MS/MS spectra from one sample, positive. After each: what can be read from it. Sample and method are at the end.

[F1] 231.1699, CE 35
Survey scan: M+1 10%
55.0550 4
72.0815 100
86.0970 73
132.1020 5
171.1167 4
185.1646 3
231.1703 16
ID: Tentatively ValylIsoleucine, CCC(C)C(NC(=O)C(N)C(C)C)C(=O)O or a related isomer (C11H22N2O3, [M+H]+). (p = 0.54). Retention 2.0 min.
Peak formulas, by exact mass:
  72.0815 C4H10N+ (loss of C7H13NO3)
  86.0970 C5H12N+ (loss of C6H11NO3)
  132.1020 C6H14NO2+ (loss of C5H9NO)
  231.1703 C11H23N2O3+ precursor

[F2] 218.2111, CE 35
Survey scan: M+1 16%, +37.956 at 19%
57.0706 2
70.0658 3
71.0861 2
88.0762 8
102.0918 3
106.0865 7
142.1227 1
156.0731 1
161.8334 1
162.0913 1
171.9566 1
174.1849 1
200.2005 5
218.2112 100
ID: [M+H]+ of C12H27NO2; best candidate, uncertain: 2-[2-hydroxyethyl(octyl)amino]ethanol, CCCCCCCCN(CCO)CCO. (p = 0.57). Retention 2.0 min.
Structure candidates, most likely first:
  2-[2-hydroxyethyl(octyl)amino]ethanol, CCCCCCCCN(CCO)CCO as [M+H]+ (0.57)
  Dodecanoic acid, CCCCCCCCCCCC(=O)O as [M+NH4]+ (0.07)
  other (0.36)
Peak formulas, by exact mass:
  57.0706 C4H9+ (loss of C8H19NO2)
  70.0658 C4H8N+ (loss of C8H20O2)
  71.0861 C5H11+ (loss of C7H17NO2)
  88.0762 C4H10NO+ (loss of C8H18O)
  102.0918 C5H12NO+ (loss of C7H16O)
  106.0865 C4H12NO2+ (loss of C8H16)
  174.1849 C10H24NO+ (loss of C2H4O)
  200.2005 C12H26NO+ (loss of H2O)
  218.2112 C12H28NO2+ precursor

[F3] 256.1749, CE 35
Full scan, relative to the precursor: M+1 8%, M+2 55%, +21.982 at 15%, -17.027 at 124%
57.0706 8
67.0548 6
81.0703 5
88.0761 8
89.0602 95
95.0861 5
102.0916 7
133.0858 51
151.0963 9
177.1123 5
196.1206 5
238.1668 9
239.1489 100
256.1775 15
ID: [M+NH4]+ of C10H22O6, probably pentaethylene glycol, OCCOCCOCCOCCOCCO. (p = 0.88). Retention 2.0 min.
Structure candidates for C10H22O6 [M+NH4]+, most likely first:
  pentaethylene glycol, OCCOCCOCCOCCOCCO (0.88)
  other (0.12)
Peak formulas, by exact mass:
  57.0706 C4H9+ (loss of C6H17NO6)
  67.0548 C5H7+ (loss of C5H19NO6)
  81.0703 C6H9+ (loss of C4H17NO6)
  89.0602 C4H9O2+ (piece *CCOCCO)
  95.0861 C7H11+ (loss of C3H15NO6)
  133.0858 C6H13O3+ (piece *CCOCCOCCO)
  151.0963 C6H15O4+ (piece *OCCOCCOCCO)
  177.1123 C8H17O4+ (piece *CCOCCOCCOCCO)
  239.1489 C10H23O6+ (loss of NH3)
  256.1775 C10H26NO6+ precursor

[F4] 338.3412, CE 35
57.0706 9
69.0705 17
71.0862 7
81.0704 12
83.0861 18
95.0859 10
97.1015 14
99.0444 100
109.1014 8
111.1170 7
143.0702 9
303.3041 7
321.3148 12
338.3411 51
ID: Composition C22H44NO+; not identified further. The spectrum may be mixed. Retention 2.0 min.

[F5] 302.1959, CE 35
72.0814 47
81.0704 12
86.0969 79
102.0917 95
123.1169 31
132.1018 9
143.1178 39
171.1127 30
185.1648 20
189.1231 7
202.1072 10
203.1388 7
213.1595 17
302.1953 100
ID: Tentative composition C15H28NO5+. (p = 0.74) The spectrum may be mixed. Retention 2.1 min.
Structure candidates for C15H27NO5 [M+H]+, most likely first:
  CC1(C)CC(OC(=O)CCC(=O)O)CC(C)(C)N1CCO (0.17)
  CCON1C(C)(C)CC(OC(=O)CCC(=O)O)CC1(C)C (0.05)
  other (0.78)
Peak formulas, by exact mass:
  72.0814 C4H10N+
  81.0704 C6H9+
  86.0969 C5H12N+
  102.0917 C5H12NO+
  123.1169 C9H15+ (loss of C6H13NO5)
  132.1018 C6H14NO2+ (loss of C9H14O3)
  202.1072 C9H16NO4+ (loss of C6H12O)
  302.1953 C15H28NO5+ precursor

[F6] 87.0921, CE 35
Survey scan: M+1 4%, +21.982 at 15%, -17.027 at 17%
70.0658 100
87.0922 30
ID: C4H11N2+; most likely C4H10N2 as [M+H]+. No structure assigned. (p = 0.85). Retention 2.1 min.
Structure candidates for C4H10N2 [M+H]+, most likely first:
  2-methylprop-1-ene-1,1-diamine, CC(C)=C(N)N (0.11)
  1-imino-2-methylpropan-2-amine, CC(C)(N)C=N (0.04)
  but-3-ene-1,1-diamine, C=CCC(N)N (0.04)
  2-(methylideneamino)propan-2-amine, C=NC(C)(C)N (0.04)
  pyrrolidin-3-amine, NC1CCNC1 (0.03)
  other (0.74)
Peak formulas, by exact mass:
  70.0658 C4H8N+ (loss of NH3)
  87.0922 C4H11N2+ precursor

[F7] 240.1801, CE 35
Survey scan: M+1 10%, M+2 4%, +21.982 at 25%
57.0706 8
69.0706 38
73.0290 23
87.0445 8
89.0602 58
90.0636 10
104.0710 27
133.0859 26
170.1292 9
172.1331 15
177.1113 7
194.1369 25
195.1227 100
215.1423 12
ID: Composition C10H26NO5+; not identified further. Class: Organooxygen compounds. A better scan would help confirm this. (p = 0.96). Retention 2.1 min.
Peak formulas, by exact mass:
  57.0706 C4H9+ (loss of C6H17NO5)
  69.0706 C5H9+ (loss of C5H17NO5)
  73.0290 C3H5O2+ (loss of C7H21NO3)
  87.0445 C4H7O2+ (loss of C6H19NO3)
  89.0602 C4H9O2+ (loss of C6H17NO3)
  172.1331 C9H18NO2+ (loss of CH8O3)
  195.1227 C8H19O5+ (loss of C2H7N)

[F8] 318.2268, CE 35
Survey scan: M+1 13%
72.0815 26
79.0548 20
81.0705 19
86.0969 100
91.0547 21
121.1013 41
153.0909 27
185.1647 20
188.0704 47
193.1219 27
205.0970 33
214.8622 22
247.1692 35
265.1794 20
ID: Tentative composition C16H32NO5+. The call may need more than this one scan. (p = 0.71). Retention 2.2 min.
Peak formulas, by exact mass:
  72.0815 C4H10N+
  79.0548 C6H7+
  81.0705 C6H9+
  86.0969 C5H12N+
  91.0547 C7H7+
  121.1013 C9H13+ (loss of C7H19NO5)
  153.0909 C9H13O2+ (loss of C7H19NO3)
  247.1692 C16H23O2+ (loss of H9NO3)
  265.1794 C16H25O3+ (loss of 2 H2O + NH3)

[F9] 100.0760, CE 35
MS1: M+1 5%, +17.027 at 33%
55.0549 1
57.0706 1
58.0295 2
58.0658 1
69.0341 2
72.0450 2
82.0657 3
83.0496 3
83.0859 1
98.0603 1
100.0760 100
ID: C5H10NO+; most likely C5H9NO as [M+H]+. No structure assigned. (p = 0.86). Retention 2.2 min.
Structure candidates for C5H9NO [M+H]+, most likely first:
  Butyl isocyanate, CCCCN=C=O (0.16)
  4-ethylazetidin-2-one, CCC1CC(=O)N1 (0.07)
  other (0.77)
Peak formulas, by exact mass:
  55.0549 C4H7+ (loss of CH3NO)
  57.0706 C4H9+ (loss of HNCO)
  58.0295 C2H4NO+ (loss of C3H6)
  58.0658 C3H8N+ (loss of C2H2O)
  69.0341 C4H5O+ (loss of CH5N)
  72.0450 C3H6NO+ (loss of C2H4)
  82.0657 C5H8N+ (loss of H2O)
  83.0496 C5H7O+ (loss of NH3)
  100.0760 C5H10NO+ precursor

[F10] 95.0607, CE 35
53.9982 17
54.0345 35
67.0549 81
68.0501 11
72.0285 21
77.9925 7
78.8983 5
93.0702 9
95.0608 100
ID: Fragments with one fitting formula: 68.0501 C4H6N+. The spectrum may be mixed. Retention 2.2 min.

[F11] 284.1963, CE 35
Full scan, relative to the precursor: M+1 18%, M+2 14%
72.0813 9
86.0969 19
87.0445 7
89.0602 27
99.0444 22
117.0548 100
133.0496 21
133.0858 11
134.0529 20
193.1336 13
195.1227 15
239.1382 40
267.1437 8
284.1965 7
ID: Tentative composition C14H26N3O3+. A better scan would help confirm this. (p = 0.84). Retention 2.2 min.
Peak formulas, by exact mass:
  72.0813 C4H10N+
  86.0969 C5H12N+ (loss of C9H14N2O3)
  87.0445 C4H7O2+ (loss of C10H19N3O)
  99.0444 C5H7O2+ (loss of C9H19N3O)
  117.0548 C5H9O3+ (loss of C9H17N3)
  193.1336 C11H17N2O+ (loss of C3H9NO2)
  284.1965 C14H26N3O3+ precursor

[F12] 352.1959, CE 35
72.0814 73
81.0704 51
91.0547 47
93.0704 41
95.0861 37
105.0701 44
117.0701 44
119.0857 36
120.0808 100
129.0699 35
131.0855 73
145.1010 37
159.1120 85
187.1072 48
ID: Tentative composition C15H30NO8+. The call may need more than this one scan. (p = 0.68) The spectrum may be mixed. Retention 2.2 min.
Peak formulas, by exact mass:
  72.0814 C4H10N+
  81.0704 C6H9+
  91.0547 C7H7+
  93.0704 C7H9+
  95.0861 C7H11+
  105.0701 C8H9+
  117.0701 C9H9+
  119.0857 C9H11+
  120.0808 C8H10N+
  129.0699 C10H9+
  131.0855 C10H11+
  145.1010 C11H13+

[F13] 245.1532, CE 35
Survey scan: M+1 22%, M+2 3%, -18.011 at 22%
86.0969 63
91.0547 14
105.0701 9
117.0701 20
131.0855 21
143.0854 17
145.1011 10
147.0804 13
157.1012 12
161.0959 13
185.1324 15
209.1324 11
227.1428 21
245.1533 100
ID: Losses from the precursor: H2O to 227.1428, 2 H2O to 209.1324, C2H4O2 to 185.1324. Fragments with one fitting formula: 157.1012 C12H13+, 147.0804 C10H11O+, 145.1011 C11H13+, 143.0854 C11H11+, 131.0855 C10H11+, 117.0701 C9H9+, 105.0701 C8H9+, 91.0547 C7H7+, 86.0969 C5H12N+. Retention 2.3 min.

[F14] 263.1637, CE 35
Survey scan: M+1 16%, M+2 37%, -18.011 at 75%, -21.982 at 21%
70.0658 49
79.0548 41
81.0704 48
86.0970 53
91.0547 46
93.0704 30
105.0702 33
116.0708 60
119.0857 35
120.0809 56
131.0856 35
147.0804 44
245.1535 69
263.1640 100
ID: Losses from the precursor: H2O to 245.1535. Fragments with one fitting formula: 147.0804 C10H11O+, 131.0856 C10H11+, 119.0857 C9H11+, 105.0702 C8H9+, 93.0704 C7H9+, 91.0547 C7H7+, 86.0970 C5H12N+, 81.0704 C6H9+, 79.0548 C6H7+. Retention 2.3 min.

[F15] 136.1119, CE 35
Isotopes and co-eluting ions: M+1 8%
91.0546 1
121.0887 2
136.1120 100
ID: Composition C9H14N+; not identified further. A better scan would help confirm this. (p = 0.98). Retention 2.3 min.
Peak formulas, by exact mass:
  91.0546 C7H7+ (loss of C2H7N)
  121.0887 C8H11N+•
  136.1120 C9H14N+ precursor

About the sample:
Instrument: Q Exactive
Time: 96 hours
Setting: Puget Sound seawater, 8 m depth, summer
Treatment: 13C7,15N-labelled homarine
Material: marine particulate matter on filter
Latitude and longitude as deposited: 48.15 N, 123.01 W
Dose: 90 nM
Method: HILIC positive mode DDA
Title: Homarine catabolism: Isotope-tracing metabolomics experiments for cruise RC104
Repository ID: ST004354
